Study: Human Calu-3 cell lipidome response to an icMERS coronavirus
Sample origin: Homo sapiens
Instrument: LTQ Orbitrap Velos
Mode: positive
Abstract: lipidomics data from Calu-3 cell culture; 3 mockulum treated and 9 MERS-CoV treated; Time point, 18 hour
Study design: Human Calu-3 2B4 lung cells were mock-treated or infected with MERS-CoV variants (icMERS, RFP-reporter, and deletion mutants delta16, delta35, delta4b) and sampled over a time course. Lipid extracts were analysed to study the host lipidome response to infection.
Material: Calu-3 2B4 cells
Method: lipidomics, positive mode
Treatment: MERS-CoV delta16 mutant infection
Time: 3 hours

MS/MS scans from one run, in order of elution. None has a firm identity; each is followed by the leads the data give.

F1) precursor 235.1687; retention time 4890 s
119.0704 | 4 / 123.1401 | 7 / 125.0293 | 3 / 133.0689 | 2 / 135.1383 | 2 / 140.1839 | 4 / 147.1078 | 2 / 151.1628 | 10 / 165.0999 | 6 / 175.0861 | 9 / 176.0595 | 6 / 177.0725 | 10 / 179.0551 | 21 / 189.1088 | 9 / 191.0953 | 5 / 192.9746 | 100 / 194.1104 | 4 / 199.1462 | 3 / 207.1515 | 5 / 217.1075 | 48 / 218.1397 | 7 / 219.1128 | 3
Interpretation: Best ion formula, uncertain: C15H23O2+. A better scan would help confirm this. Some main peaks are unassigned, so the spectrum may be mixed.

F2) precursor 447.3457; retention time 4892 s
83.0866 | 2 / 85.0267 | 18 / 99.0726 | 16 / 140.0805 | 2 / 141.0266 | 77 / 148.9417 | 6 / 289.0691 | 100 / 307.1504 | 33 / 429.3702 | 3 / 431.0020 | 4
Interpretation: Best ion formula, uncertain: C28H47O4+. A better scan would help confirm this. Some main peaks are unassigned, so the spectrum may be mixed.

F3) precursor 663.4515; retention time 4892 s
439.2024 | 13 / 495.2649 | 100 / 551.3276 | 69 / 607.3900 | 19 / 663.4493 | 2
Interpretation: Neutral losses: C4H8 to 607.3900. Fragments: 607.3900 C38H56O4P+, 551.3276 C34H48O4P+, 495.2649 C30H40O4P+. Tentatively Tris(2,4-di-tert-butylphenyl)phosphate, CC(C)(C)c1ccc(OP(=O)(Oc2ccc(C(C)(C)C)cc2C(C)(C)C)Oc2ccc(C(C)(C)C)cc2C(C)(C)C)c(C(C)(C)C)c1 (C42H63O4P, [M+H]+). Class: Organic phosphoric acids and derivatives. Estimated probability 0.54.
Candidates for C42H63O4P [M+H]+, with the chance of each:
  0.54 Tris(2,4-di-tert-butylphenyl)phosphate, CC(C)(C)c1ccc(OP(=O)(Oc2ccc(C(C)(C)C)cc2C(C)(C)C)Oc2ccc(C(C)(C)C)cc2C(C)(C)C)c(C(C)(C)C)c1
  0.04 tris(3,5-ditert-butylphenyl) phosphate, CC(C)(C)c1cc(OP(=O)(Oc2cc(C(C)(C)C)cc(C(C)(C)C)c2)Oc2cc(C(C)(C)C)cc(C(C)(C)C)c2)cc(C(C)(C)C)c1
  0.42 not listed

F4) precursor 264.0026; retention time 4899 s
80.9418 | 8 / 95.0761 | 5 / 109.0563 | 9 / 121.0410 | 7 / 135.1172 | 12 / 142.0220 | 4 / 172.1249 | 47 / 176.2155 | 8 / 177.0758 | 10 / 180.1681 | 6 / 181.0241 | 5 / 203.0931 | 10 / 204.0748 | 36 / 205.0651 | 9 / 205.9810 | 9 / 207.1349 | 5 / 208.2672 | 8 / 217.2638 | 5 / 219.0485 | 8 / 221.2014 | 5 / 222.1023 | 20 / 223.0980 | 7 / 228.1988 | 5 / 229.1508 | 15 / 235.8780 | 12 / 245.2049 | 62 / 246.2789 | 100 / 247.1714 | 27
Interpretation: Best ion formula, uncertain: C4H12NO8P2+.

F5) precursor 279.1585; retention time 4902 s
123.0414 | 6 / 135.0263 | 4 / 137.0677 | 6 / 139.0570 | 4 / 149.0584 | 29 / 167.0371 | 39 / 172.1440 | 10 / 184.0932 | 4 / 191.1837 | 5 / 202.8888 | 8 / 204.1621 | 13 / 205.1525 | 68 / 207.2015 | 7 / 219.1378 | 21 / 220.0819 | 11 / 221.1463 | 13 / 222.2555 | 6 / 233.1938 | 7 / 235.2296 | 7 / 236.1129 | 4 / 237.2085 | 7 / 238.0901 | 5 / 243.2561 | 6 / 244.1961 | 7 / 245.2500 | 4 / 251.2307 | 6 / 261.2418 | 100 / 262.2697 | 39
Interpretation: Neutral losses: C2H4O2 to 219.1378. By mass alone: 172.1440 C8H18N3O+.

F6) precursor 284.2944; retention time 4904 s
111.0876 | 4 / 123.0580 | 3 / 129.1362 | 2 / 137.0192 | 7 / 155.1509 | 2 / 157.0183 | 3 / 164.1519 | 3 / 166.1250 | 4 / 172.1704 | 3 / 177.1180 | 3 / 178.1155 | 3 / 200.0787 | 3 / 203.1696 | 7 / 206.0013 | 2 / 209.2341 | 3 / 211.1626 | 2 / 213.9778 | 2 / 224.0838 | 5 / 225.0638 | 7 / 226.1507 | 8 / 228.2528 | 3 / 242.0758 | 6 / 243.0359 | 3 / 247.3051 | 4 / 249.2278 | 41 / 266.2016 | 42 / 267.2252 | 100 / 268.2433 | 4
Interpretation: Best ion formula, uncertain: C18H38NO+.

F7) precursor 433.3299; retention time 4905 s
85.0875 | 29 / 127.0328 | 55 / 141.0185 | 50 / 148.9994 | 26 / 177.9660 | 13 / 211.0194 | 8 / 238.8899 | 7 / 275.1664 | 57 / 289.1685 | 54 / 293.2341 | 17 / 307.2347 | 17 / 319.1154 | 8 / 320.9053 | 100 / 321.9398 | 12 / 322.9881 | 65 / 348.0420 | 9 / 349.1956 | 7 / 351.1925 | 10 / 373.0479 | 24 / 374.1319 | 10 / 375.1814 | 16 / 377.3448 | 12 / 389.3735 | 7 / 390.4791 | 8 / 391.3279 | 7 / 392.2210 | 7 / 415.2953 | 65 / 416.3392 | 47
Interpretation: Best ion formula, uncertain: C27H45O4+. Some main peaks are unassigned, so the spectrum may be mixed.

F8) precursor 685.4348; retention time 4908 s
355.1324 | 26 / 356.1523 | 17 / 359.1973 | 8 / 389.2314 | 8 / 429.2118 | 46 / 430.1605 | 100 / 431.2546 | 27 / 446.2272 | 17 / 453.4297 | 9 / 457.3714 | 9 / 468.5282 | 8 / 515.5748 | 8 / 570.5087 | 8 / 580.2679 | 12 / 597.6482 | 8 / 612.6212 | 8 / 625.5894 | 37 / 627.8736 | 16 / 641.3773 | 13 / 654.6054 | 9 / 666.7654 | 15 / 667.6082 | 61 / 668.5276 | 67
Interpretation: The ion is C42H63NaO4P+. This ion alone may not settle the call.

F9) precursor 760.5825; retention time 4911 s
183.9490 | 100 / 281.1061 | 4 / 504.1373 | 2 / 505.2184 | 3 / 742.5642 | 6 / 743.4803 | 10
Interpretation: Best ion formula, uncertain: C42H83NO8P+. Some main peaks are unassigned, so the spectrum may be mixed.

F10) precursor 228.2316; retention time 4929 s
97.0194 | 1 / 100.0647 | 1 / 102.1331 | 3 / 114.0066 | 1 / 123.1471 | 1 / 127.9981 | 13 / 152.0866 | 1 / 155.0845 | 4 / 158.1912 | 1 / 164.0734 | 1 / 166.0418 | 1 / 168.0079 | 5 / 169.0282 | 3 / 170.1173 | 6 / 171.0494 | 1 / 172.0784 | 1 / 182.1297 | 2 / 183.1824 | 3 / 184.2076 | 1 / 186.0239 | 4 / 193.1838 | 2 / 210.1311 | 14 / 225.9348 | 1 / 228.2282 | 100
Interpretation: No annotation.

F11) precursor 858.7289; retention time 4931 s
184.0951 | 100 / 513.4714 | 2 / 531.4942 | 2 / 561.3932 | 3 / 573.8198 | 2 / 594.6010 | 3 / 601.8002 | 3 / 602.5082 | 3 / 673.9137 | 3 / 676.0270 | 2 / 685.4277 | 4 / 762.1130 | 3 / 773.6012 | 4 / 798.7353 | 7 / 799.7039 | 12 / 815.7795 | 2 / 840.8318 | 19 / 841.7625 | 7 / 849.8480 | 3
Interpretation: The ion is C50H101NO7P+. A better scan would help confirm this.

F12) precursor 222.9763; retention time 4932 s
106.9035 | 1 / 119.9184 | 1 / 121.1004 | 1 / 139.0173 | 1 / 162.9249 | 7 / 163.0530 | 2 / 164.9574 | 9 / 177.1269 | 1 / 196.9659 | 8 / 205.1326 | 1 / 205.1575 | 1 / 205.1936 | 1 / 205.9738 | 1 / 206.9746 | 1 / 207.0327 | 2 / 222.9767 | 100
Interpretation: Likely inorganic or metal-containing ion. Estimated probability 0.80.

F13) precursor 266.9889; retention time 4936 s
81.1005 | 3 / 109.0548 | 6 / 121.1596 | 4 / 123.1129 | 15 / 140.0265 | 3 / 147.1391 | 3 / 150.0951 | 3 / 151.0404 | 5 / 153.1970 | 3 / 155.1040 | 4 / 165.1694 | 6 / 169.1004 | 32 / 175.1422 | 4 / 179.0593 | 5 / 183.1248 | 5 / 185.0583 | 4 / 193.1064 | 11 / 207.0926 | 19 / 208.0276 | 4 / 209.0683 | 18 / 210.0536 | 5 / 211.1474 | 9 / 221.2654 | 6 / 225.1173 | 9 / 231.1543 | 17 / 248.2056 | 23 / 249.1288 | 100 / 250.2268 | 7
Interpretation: Likely inorganic or metal-containing ion. A better scan would help confirm this. Estimated probability 0.78.

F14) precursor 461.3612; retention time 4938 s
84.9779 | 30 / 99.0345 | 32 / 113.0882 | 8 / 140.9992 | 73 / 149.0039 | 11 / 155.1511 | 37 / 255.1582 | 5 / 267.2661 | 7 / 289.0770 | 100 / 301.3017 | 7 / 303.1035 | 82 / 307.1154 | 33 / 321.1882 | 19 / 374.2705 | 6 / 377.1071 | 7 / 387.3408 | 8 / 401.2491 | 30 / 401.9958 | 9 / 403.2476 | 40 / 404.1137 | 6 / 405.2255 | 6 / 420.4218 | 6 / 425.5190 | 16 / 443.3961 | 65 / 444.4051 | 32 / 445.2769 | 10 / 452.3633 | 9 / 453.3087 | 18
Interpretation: Best ion formula, uncertain: C29H49O4+. A better scan would help confirm this. Some main peaks are unassigned, so the spectrum may be mixed.

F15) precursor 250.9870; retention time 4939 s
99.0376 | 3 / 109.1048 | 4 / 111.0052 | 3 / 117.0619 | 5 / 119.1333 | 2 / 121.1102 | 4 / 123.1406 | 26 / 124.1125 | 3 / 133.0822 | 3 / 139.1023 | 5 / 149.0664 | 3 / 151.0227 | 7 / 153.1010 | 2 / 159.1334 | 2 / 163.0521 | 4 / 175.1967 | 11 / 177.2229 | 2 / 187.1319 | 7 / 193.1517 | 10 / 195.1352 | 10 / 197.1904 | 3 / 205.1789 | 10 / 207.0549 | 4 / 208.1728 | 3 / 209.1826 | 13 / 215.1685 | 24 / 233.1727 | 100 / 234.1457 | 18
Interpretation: Likely inorganic or metal-containing ion. A better scan would help confirm this. Estimated probability 0.78.

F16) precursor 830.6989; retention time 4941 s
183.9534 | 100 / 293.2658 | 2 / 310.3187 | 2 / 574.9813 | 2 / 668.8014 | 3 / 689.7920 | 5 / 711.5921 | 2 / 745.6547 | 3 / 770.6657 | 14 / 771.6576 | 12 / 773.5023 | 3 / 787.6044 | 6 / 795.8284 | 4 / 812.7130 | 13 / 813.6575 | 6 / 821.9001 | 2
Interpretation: Best ion formula, uncertain: C48H97NO7P+. A better scan would help confirm this. Some main peaks are unassigned, so the spectrum may be mixed.

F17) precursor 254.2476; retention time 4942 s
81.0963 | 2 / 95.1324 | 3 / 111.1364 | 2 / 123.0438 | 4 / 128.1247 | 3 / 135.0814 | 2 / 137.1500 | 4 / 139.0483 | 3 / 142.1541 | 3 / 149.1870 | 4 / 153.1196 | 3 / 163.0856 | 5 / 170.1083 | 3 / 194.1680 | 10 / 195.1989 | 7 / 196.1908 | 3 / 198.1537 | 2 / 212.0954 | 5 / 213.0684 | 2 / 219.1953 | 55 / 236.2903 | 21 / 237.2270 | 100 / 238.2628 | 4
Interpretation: The ion is C16H32NO+. A better scan would help confirm this. Some main peaks are unassigned, so the spectrum may be mixed.

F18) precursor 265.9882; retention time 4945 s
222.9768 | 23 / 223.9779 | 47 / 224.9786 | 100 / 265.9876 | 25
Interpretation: Likely inorganic or metal-containing ion. Estimated probability 0.80.

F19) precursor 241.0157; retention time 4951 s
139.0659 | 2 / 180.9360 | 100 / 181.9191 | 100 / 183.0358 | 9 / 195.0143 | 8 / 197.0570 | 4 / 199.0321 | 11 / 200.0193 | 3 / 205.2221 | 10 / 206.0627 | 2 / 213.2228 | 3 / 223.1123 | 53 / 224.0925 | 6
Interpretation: Likely inorganic or metal-containing ion. A better scan would help confirm this. Estimated probability 0.78.
